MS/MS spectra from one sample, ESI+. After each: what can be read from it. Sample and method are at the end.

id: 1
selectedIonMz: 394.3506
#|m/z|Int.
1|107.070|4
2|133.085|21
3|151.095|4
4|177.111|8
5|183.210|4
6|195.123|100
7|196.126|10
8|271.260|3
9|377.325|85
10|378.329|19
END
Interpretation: Best ion formula, uncertain: C21H48NO5+. Class: Organooxygen compounds. Estimated probability 0.85. Observed at 408 s.
Fragment ions: 377.325 C21H45O5+ loss of NH3; 195.123 C8H19O5+ loss of C13H29N; 151.095 C6H15O4+
Candidates for C21H44O5 [M+NH4]+, with the chance of each: 2-[2-[2-(2-tridecoxyethoxy)ethoxy]ethoxy]ethanol, CCCCCCCCCCCCCOCCOCCOCCOCCO (0.11); not listed (0.89)

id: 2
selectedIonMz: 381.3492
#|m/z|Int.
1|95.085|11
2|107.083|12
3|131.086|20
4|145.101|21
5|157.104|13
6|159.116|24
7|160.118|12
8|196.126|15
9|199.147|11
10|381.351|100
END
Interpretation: Best ion formula, uncertain: C28H45+. This scan alone may not settle the call. Observed at 414 s.

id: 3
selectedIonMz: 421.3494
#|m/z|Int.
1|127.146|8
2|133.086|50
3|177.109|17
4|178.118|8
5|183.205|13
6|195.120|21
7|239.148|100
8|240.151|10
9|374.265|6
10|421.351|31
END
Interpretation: Likely formula C23H48O6 ([M+H]+, ion C23H49O6+). This scan alone may not settle the call. Estimated probability 0.88. Observed at 416 s.
Fragment ions: 421.351 C23H49O6+ (precursor); 239.148 C10H23O6+ loss of C13H26; 195.120 C8H19O5+; 127.146 C9H19+
Candidates for C23H48O6 [M+H]+, with the chance of each: 2-[2-[2-[2-(2-tridecoxyethoxy)ethoxy]ethoxy]ethoxy]ethanol, CCCCCCCCCCCCCOCCOCCOCCOCCOCCO (0.13); CC(C)CCCCCCCCCCOCCOCCOCCOCCOCCO (0.04); not listed (0.83)

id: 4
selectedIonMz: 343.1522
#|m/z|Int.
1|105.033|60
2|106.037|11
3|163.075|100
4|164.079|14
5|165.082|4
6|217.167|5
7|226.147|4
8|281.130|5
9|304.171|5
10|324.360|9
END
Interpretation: Likely formula C20H22O5 ([M+H]+, ion C20H23O5+). This scan alone may not settle the call. Estimated probability 0.81. Observed at 413 s.
Fragment ions: 163.075 C10H11O2+ loss of C10H12O3; 105.033 C7H5O+
Candidates for C20H22O5 [M+H]+, with the chance of each: Di(propylene glycol) dibenzoate, CC(COCC(C)OC(=O)c1ccccc1)OC(=O)c1ccccc1 (0.33); 2-(2-benzoyloxypropoxy)propyl benzoate, CC(COC(=O)c1ccccc1)OCC(C)OC(=O)c1ccccc1 (0.19); 3-(3-benzoyloxypropoxy)propyl benzoate, O=C(OCCCOCCCOC(=O)c1ccccc1)c1ccccc1 (0.10); 3-(2-benzoyloxypropoxy)propyl benzoate, CC(COCCCOC(=O)c1ccccc1)OC(=O)c1ccccc1 (0.03); not listed (0.35)

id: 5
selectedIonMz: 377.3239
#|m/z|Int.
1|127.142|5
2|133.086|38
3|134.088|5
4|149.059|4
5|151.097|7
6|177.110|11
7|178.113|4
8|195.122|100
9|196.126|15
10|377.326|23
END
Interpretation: [M+H]+ of C21H44O5; a weak lead is 2-[2-[2-(2-tridecoxyethoxy)ethoxy]ethoxy]ethanol, CCCCCCCCCCCCCOCCOCCOCCOCCO or something close to it. Class: Organooxygen compounds. Estimated probability 0.54. Observed at 409 s.
Fragment ions: 377.326 C21H45O5+ (precursor); 195.122 C8H19O5+ loss of C13H26; 151.097 C6H15O4+
Candidates for C21H44O5 [M+H]+, with the chance of each: 2-[2-[2-(2-tridecoxyethoxy)ethoxy]ethoxy]ethanol, CCCCCCCCCCCCCOCCOCCOCCOCCO (0.54); not listed (0.46)

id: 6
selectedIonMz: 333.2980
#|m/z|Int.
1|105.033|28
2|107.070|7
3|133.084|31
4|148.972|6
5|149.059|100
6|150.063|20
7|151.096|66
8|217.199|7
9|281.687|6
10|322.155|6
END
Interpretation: Likely formula C19H40O4 ([M+H]+, ion C19H41O4+). Observed at 409 s.

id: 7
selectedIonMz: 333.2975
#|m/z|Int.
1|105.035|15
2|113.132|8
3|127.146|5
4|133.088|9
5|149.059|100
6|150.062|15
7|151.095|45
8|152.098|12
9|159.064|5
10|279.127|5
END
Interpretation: Ion formula C19H41O4+; adduct and structure open. This scan alone may not settle the call. Observed at 410 s.

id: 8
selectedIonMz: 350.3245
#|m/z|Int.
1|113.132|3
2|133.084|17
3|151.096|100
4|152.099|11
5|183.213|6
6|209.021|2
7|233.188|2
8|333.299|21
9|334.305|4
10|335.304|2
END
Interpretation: [M+NH4]+ of C19H40O4; a weak lead is 2-[2-(2-tridecoxyethoxy)ethoxy]ethanol, CCCCCCCCCCCCCOCCOCCOCCO or something close to it. Class: Organooxygen compounds. Estimated probability 0.51. Observed at 410 s.
Fragment ions: 333.299 C19H41O4+ loss of NH3; 151.096 C6H15O4+ loss of C13H29N
Candidates for C19H40O4 [M+NH4]+, with the chance of each: 2-[2-(2-tridecoxyethoxy)ethoxy]ethanol, CCCCCCCCCCCCCOCCOCCOCCO (0.22); not listed (0.78)

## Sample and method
Organism: Homo sapiens
Acquired on: maXis
Study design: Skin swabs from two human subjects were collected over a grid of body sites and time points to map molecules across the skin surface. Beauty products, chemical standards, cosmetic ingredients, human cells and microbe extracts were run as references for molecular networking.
Material: skin swab
Data set: Topobiographical molecular analysis of human skin
